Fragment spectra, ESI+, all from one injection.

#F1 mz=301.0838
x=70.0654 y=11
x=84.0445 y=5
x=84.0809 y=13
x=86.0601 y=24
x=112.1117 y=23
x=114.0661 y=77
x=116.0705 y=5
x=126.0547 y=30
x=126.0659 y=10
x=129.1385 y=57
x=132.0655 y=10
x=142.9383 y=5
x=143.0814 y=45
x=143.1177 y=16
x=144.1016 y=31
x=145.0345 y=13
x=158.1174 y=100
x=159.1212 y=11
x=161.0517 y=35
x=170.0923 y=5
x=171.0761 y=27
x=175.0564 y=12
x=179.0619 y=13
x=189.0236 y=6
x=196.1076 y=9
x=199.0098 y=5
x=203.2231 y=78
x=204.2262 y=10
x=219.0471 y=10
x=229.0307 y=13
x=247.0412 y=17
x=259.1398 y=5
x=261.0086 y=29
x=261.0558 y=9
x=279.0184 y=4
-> Fragments with one fitting formula: 171.0761 C7H11N2O3+, 158.1174 C8H16NO2+, 144.1016 C7H14NO2+, 143.1177 C7H15N2O+, 143.0814 C6H11N2O2+, 132.0655 C5H10NO3+, 126.0547 C6H8NO2+, 112.1117 C7H14N+, 86.0601 C4H8NO+, 84.0809 C5H10N+, 70.0654 C4H8N+. RT = 0.3 min

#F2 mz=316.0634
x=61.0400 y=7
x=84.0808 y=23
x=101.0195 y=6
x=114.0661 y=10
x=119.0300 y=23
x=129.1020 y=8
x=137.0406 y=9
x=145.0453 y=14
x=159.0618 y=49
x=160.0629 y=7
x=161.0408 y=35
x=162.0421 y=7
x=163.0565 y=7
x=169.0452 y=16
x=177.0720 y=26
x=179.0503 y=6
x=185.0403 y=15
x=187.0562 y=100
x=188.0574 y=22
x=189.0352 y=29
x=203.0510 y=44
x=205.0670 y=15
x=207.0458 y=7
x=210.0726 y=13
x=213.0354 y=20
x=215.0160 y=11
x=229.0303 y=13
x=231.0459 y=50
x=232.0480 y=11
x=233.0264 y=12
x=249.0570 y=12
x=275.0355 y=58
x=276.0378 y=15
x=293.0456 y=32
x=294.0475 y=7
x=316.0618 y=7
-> Best ion formula, uncertain: C10H15NNaO9+. Another ion of the same compound would help confirm this. RT = 0.3 min

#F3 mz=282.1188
x=120.0804 y=10 = C8H10N+ (C3H6N4O4 lost)
x=123.0791 y=6
x=124.0869 y=9 = C6H10N3+ (C5H6N2O4 lost)
x=150.0773 y=100 = C6H8N5+ (C5H8O4 lost)
x=151.0614 y=57 = C6H7N4O+ (C5H9NO3 lost)
x=151.0804 y=8
x=282.1180 y=20 = C11H16N5O4+ (precursor)
-> Best ion formula, uncertain: C11H16N5O4+. Estimated probability 0.83. RT = 0.5 min

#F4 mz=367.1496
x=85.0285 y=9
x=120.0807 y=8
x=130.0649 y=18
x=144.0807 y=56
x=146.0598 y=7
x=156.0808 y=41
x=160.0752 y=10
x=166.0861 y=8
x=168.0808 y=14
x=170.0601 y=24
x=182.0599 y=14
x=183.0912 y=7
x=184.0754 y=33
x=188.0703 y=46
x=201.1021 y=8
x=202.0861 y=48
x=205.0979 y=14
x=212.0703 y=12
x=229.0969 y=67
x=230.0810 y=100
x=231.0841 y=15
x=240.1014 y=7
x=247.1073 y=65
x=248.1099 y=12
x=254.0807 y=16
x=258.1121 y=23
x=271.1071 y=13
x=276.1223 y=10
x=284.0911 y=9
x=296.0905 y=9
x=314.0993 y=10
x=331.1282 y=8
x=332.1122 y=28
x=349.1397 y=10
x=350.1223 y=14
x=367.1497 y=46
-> Candidate ion formulas, none certain: C17H23N2O7+ (90% of fragment height). If right, neutral C17H22N2O7, [M+H]+. If C17H23N2O7+: fragment formulas: 350.1223 C17H20NO7+, 349.1397 C17H21N2O6+, 332.1122 C17H18NO6+, 331.1282 C17H19N2O5+, 296.0905 C17H14NO4+, 284.0911 C16H14NO4+, 276.1223 C15H18NO4+, 271.1071 C15H15N2O3+, 258.1121 C15H16NO3+, 254.0807 C15H12NO3+, 247.1073 C13H15N2O3+, 240.1014 C15H14NO2+, 230.0810 C13H12NO3+, 229.0969 C13H13N2O2+, 205.0979 C11H13N2O2+, 202.0861 C12H12NO2+, 201.1021 C12H13N2O+, 188.0703 C11H10NO2+, 184.0754 C12H10NO+, 183.0912 C12H11N2+, 182.0599 C12H8NO+, 170.0601 C11H8NO+, 168.0808 C12H10N+, 166.0861 C9H12NO2+, 160.0752 C10H10NO+, 156.0808 C11H10N+, 146.0598 C9H8NO+, 144.0807 C10H10N+, 130.0649 C9H8N+, 120.0807 C8H10N+, 85.0285 C4H5O2+. Losses from the precursor: NH3 to 350.1223, H2O to 349.1397, H2O + NH3 to 332.1122, C6H10O5 to 205.0979. RT = 0.5 min

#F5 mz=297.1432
x=84.0808 y=2 = C5H10N+
x=126.0550 y=4 = C6H8NO2+ (C8H13NO3 lost)
x=136.0755 y=3 = C8H10NO+ (C6H11NO4 lost)
x=166.0721 y=13
x=182.0807 y=2 = C9H12NO3+ (C5H9NO2 lost)
x=192.1016 y=51 = C11H14NO2+ (C3H7NO3 lost)
x=193.1049 y=7
x=194.1171 y=5 = C11H16NO2+ (C3H5NO3 lost)
x=210.1123 y=9 = C11H16NO3+ (C3H5NO2 lost)
x=251.1023 y=2 = C12H15N2O4+ (C2H6O lost)
x=253.1543 y=2 = C13H21N2O3+ (CO2 lost)
x=255.1334 y=11 = C12H19N2O4+ (C2H2O lost)
x=279.1331 y=4 = C14H19N2O4+ (H2O lost)
x=297.1435 y=100 = C14H21N2O5+ (precursor)
-> C14H21N2O5+; most likely C14H20N2O5 as [M+H]+. No structure assigned. Estimated probability 0.84. RT = 0.5 min.
Chance of each structure for C14H20N2O5 [M+H]+: 0.10 CC(=O)NC(CCCCn1cc(O)c(=O)cc1C)C(=O)O (in silico) | 0.05 CC(=O)NC(CCCCn1ccc(=O)c(O)c1C)C(=O)O (in silico) | 0.03 CC(=O)NC(CCCCNCC(=O)c1ccco1)C(=O)O (in silico) | 0.82 other

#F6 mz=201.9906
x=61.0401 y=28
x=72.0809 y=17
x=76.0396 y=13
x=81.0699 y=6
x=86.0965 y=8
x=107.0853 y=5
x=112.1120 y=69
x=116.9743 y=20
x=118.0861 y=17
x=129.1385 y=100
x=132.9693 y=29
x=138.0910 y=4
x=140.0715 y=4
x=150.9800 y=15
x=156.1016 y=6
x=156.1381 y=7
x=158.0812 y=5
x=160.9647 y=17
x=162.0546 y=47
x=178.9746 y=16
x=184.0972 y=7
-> Reads as inorganic or metal-containing ion. Estimated probability 0.80. RT = 0.7 min

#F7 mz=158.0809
x=70.0654 y=10 = C4H8N+ (C3H4O3 lost)
x=72.0810 y=5 = C4H10N+ (C3H2O3 lost)
x=98.0600 y=100 = C5H8NO+ (C2H4O2 lost)
x=99.0632 y=7
x=112.0755 y=7 = C6H10NO+ (CH2O2 lost)
x=116.0705 y=8 = C5H10NO2+ (C2H2O lost)
x=140.0704 y=77 = C7H10NO2+ (H2O lost)
x=141.0739 y=6
x=158.0811 y=15 = C7H12NO3+ (precursor)
-> Ion formula C7H12NO3+; adduct and structure open. This scan alone may not settle the call. Estimated probability 0.98. RT = 0.5 min

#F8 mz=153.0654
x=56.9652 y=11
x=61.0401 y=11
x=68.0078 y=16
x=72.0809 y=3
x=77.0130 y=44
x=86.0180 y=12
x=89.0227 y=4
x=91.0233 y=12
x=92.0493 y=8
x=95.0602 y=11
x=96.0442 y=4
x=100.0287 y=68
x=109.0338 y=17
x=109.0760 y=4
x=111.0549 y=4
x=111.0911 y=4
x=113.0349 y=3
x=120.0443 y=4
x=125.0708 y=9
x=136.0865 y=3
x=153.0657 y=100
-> C7H9N2O2+; most likely C7H8N2O2 as [M+H]+. No structure assigned. RT = 0.6 min

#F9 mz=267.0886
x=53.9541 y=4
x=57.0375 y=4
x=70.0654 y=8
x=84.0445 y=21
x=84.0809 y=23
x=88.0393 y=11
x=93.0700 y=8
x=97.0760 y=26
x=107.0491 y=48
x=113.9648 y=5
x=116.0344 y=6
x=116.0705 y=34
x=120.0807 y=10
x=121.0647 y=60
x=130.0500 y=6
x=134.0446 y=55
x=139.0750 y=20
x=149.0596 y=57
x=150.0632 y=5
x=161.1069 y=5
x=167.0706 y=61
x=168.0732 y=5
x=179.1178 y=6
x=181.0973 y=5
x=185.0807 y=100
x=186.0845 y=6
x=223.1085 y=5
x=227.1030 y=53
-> Fragments with one fitting formula: 167.0706 C9H11O3+, 161.1069 C10H13N2+, 121.0647 C8H9O+, 120.0807 C8H10N+, 107.0491 C7H7O+, 97.0760 C5H9N2+, 93.0700 C7H9+, 88.0393 C3H6NO2+, 84.0809 C5H10N+, 84.0445 C4H6NO+, 70.0654 C4H8N+. RT = 0.6 min

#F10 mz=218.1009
x=61.0400 y=7
x=71.0494 y=7 = C4H7O+ (C5H9NO4 lost)
x=84.0445 y=15 = C4H6NO+ (C5H10O4 lost)
x=102.0549 y=9 = C4H8NO2+ (C5H8O3 lost)
x=112.0756 y=53 = C6H10NO+ (C3H6O4 lost)
x=113.1122 y=4
x=123.0800 y=7 = C8H11O+ (CH5NO4 lost)
x=125.0961 y=7 = C8H13O+ (CH3NO4 lost)
x=130.0498 y=87 = C5H8NO3+ (C4H8O2 lost)
x=140.0703 y=31 = C7H10NO2+ (C2H6O3 lost)
x=148.0605 y=47 = C5H10NO4+ (C4H6O lost)
x=150.8261 y=4
x=152.8865 y=4
x=153.0912 y=7
x=158.0812 y=100 = C7H12NO3+ (C2H4O2 lost)
x=158.1537 y=22
x=159.0846 y=6
x=172.1335 y=8
-> C9H16NO5+; most likely C9H15NO5 as [M+H]+. No structure assigned. Estimated probability 0.81. RT = 0.7 min

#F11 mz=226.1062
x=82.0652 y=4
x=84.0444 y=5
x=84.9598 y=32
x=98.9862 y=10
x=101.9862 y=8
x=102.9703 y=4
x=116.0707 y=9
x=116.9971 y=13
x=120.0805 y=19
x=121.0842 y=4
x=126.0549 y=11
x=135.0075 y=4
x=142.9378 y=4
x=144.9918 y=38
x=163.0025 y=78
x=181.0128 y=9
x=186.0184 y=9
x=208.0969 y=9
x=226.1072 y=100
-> Fragments with one fitting formula: 126.0549 C6H8NO2+, 120.0805 C8H10N+, 116.0707 C5H10NO2+, 84.0444 C4H6NO+, 82.0652 C5H8N+. RT = 0.6 min

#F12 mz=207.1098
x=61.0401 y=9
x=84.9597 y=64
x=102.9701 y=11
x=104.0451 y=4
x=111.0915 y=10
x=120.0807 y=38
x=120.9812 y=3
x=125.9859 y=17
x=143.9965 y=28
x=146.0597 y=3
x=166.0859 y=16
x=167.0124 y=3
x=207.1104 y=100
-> Best ion formula, uncertain: C9H16N2NaO2+. Another ion of the same compound would help confirm this. RT = 0.7 min

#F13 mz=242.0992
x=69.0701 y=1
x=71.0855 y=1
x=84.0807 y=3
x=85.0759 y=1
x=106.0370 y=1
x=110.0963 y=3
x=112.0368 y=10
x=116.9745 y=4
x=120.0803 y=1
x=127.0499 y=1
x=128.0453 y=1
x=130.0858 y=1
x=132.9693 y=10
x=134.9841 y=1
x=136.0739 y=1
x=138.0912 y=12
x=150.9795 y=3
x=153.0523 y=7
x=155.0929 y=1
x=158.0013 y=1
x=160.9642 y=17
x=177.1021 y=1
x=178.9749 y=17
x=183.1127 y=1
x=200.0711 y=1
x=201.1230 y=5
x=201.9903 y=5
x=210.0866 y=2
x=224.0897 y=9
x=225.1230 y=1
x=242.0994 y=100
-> Ion formula C9H17NNaO5+; adduct and structure open. This scan alone may not settle the call. RT = 0.5 min

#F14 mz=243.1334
x=84.0809 y=15 = C5H10N+ (C6H9NO4 lost)
x=110.0963 y=19 = C7H12N+ (C4H7NO4 lost)
x=116.9744 y=9
x=130.0860 y=8 = C6H12NO2+ (C5H7NO2 lost)
x=132.9694 y=13
x=138.0912 y=100 = C8H12NO+ (C3H7NO3 lost)
x=139.0946 y=9
x=160.9643 y=24
x=173.1280 y=4 = C8H17N2O2+ (C3H2O2 lost)
x=178.9747 y=22
x=201.1232 y=33 = C9H17N2O3+ (C2H2O lost)
x=201.9900 y=6
x=202.1261 y=4
x=215.1394 y=7 = C10H19N2O3+ (CO lost)
x=225.1227 y=6 = C11H17N2O3+ (H2O lost)
x=243.1335 y=50 = C11H19N2O4+ (precursor)
-> [M+H]+ of C11H18N2O4; best candidate, uncertain: Naepl, CC(=O)NC(CCCCNC=CC=O)C(=O)O. Estimated probability 0.52. RT = 0.6 min.
Chance of each structure for C11H18N2O4 [M+H]+: 0.52 Naepl, CC(=O)NC(CCCCNC=CC=O)C(=O)O | 0.48 other

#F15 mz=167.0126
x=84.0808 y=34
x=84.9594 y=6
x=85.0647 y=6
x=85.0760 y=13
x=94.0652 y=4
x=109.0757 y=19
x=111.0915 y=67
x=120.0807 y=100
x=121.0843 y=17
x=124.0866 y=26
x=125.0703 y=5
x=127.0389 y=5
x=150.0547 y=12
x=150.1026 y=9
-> Not annotated. RT = 0.7 min

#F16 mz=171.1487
x=56.0499 y=9 = C3H6N+ (C6H13NO lost)
x=61.0401 y=23
x=70.0654 y=23 = C4H8N+ (C5H11NO lost)
x=72.0446 y=34 = C3H6NO+ (C6H13N lost)
x=72.0810 y=73 = C4H10N+ (C5H9NO lost)
x=74.0240 y=9
x=74.0603 y=11 = C3H8NO+ (C6H11N lost)
x=83.0604 y=73 = C4H7N2+ (C5H12O lost)
x=83.0856 y=8 = C6H11+ (C3H8N2O lost)
x=84.0809 y=30 = C5H10N+ (C4H9NO lost)
x=88.0393 y=18
x=89.0182 y=26
x=89.0709 y=71 = C3H9N2O+ (C6H10 lost)
x=90.0550 y=35
x=95.0127 y=10
x=96.0805 y=8 = C6H10N+ (C3H9NO lost)
x=98.0236 y=50
x=102.0549 y=55
x=106.0650 y=43
x=109.0759 y=9 = C6H9N2+ (C3H10O lost)
x=111.0554 y=41
x=111.0918 y=19 = C6H11N2+ (C3H8O lost)
x=113.0708 y=8 = C5H9N2O+ (C4H10 lost)
x=116.0706 y=47
x=119.0346 y=11
x=124.0755 y=9
x=126.0914 y=24 = C7H12NO+ (C2H7N lost)
x=129.0657 y=31
x=129.1020 y=78 = C6H13N2O+ (C3H6 lost)
x=130.0862 y=46
x=130.1590 y=19
x=131.0815 y=9
x=154.0859 y=10
x=154.0975 y=7
x=155.0813 y=11
x=171.1489 y=100 = C9H19N2O+ (precursor)
-> C9H19N2O+; most likely C9H18N2O as [M+H]+. No structure assigned. This scan alone may not settle the call. Estimated probability 0.74. RT = 0.6 min

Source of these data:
Organism or sample type: Rattus norvegicus
MS platform: Q Exactive
Preparation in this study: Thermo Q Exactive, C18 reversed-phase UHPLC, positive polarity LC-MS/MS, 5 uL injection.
Sample metadata: material: urine; method: C18 RP-UHPLC, Q Exactive, positive mode
Keywords: Urine, Plasma, metabolomics
